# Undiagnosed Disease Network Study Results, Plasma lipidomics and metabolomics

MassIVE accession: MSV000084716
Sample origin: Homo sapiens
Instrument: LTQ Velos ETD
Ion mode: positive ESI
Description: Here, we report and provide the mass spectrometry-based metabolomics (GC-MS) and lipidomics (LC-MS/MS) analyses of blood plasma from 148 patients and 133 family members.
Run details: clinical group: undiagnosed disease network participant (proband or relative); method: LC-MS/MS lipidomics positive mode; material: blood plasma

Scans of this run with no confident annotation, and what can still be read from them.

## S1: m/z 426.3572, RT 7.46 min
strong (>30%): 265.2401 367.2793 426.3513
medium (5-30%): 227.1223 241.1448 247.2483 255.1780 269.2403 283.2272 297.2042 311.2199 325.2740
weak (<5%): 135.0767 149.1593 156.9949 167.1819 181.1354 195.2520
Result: Tentative composition C25H48NO4+. A better scan would help confirm this.

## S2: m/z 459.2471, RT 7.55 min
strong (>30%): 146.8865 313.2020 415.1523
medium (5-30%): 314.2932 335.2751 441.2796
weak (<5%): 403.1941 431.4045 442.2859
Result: Tentative composition C21H41NaO7P+. A better scan would help confirm this.

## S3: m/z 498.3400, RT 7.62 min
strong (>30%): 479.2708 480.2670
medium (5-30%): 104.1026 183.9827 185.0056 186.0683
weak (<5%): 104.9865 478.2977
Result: Tentative composition C27H48NO7+. A better scan would help confirm this. Some main peaks are unassigned, so the spectrum may be mixed.
